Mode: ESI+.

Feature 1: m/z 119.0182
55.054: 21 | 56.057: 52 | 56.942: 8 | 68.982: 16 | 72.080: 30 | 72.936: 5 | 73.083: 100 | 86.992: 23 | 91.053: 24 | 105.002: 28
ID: Reads as magnesium adduct ion (MgC2H7O4+). This scan alone may not settle the call. Estimated probability 0.85. Elutes at 1.7 min.

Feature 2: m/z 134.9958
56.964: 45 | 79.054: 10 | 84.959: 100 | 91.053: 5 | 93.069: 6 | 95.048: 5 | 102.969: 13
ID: Reads as calcium adduct ion (CaC2H7O4+). Estimated probability 0.78. Elutes at 1.7 min.

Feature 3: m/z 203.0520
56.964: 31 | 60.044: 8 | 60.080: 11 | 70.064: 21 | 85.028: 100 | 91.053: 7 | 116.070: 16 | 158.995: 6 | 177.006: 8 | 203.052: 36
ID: By mass alone: 91.053 C7H7+, 60.044 C2H6NO+. Elutes at 1.7 min.

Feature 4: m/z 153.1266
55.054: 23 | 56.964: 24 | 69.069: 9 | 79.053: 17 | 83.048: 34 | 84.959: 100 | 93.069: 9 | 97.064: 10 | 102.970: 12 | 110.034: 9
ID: C10H17O+; most likely C10H16O as [M+H]+. No structure assigned. Some main peaks are unassigned, so the spectrum may be mixed. Elutes at 1.7 min.

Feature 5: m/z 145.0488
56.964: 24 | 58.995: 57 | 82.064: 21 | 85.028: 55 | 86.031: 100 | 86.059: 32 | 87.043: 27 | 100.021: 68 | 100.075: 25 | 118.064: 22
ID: Composition C6H9O4+; not identified further. Possibly formed in the source. Some main peaks are unassigned, so the spectrum may be mixed. Elutes at 1.7 min.

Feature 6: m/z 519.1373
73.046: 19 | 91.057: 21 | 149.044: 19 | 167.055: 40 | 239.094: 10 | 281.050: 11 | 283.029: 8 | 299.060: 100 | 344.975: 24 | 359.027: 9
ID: By mass alone: 167.055 C6H7N4O2+, 149.044 C6H5N4O+. Elutes at 1.7 min.

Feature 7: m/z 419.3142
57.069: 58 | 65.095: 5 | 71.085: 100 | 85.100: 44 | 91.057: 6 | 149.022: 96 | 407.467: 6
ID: Formula candidates: C26H43O4+ (82% of fragment height). Top candidate: [M+H]+ of C26H42O4. If C26H43O4+: fragments: 149.022 C8H5O3+, 85.100 C6H13+, 71.085 C5H11+, 57.069 C4H9+. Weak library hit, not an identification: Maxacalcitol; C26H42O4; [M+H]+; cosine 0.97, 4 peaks. Elutes at 1.7 min.

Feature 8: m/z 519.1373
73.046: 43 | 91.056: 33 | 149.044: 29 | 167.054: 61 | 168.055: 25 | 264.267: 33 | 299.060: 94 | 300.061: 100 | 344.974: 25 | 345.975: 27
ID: Not annotated. Elutes at 1.7 min.

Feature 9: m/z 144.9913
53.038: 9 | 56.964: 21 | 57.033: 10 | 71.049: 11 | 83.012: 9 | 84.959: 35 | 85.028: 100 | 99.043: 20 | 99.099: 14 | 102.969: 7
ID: By mass alone: 83.012 C4H3O2+. Elutes at 1.7 min.

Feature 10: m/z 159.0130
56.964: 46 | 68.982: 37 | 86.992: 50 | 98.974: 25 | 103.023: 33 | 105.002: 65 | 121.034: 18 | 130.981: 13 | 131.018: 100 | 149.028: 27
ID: Reads as magnesium adduct ion (MgC4H7O5+). Estimated probability 0.57. Elutes at 1.7 min.

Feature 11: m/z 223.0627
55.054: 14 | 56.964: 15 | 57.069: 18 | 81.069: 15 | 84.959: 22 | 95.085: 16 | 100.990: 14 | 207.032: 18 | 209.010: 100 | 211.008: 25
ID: By mass alone: 95.085 C7H11+, 81.069 C6H9+, 57.069 C4H9+, 55.054 C4H7+. Elutes at 1.7 min.

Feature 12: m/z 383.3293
57.069: 13 C4H9+ | 81.069: 34 C6H9+ | 95.084: 16 C7H11+ | 107.048: 5 C7H7O+ | 109.100: 7 C8H13+ | 135.115: 7 C10H15+ | 157.100: 7 C12H13+ | 203.051: 8 | 247.239: 7 C18H31+ | 383.328: 100 precursor
ID: [M+H]+ of C27H42O; a weak lead is 3,5-cholestadien-7-one, CC(C)CCCC(C)C1CCC2C3C(=O)C=C4C=CCCC4(C)C3CCC12C or something close to it. Class: Steroids and steroid derivatives. Estimated probability 0.51. Elutes at 1.7 min.
Structure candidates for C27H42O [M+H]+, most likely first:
  3,5-cholestadien-7-one, CC(C)CCCC(C)C1CCC2C3C(=O)C=C4C=CCCC4(C)C3CCC12C, p=0.41
  CC(C)CCCC(C)C1CCC2C3=CC=C4CC(=O)CCC4(C)C3CCC21C, p=0.20
  CC(C)CCCC(C)C1CCC2C3=CC(=O)C4CC=CCC4(C)C3CCC21C, p=0.06
  none of these, p=0.33

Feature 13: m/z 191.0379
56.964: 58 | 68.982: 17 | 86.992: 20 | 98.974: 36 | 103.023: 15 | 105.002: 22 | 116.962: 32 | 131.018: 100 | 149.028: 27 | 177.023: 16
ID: Unknown. Elutes at 1.7 min.

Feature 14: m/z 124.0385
68.049: 18 C4H6N+ | 78.033: 13 C5H4N+ | 80.049: 29 C5H6N+ | 81.052: 35 | 96.044: 100 C5H6NO+ | 96.080: 10 | 97.047: 8 | 106.003: 9 | 112.038: 89 | 124.038: 91 precursor
ID: C6H6NO2+; most likely C6H5NO2 as [M+H]+. No structure assigned. Estimated probability 0.81. Elutes at 1.7 min.

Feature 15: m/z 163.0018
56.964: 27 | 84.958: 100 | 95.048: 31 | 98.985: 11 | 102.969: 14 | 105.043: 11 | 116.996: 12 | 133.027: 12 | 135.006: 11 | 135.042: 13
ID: Reads as calcium adduct ion (CaC2H7N2O4+). Estimated probability 0.62. Elutes at 1.8 min.

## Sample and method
Sample origin: Homo sapiens
MS platform: Orbitrap Fusion Lumos
This injection: extract: cold ethanol protein precipitation; method: C18 HSS T3, positive mode; material: plasma (NIST RM 8231 suite); group: suite 1 material A
Title: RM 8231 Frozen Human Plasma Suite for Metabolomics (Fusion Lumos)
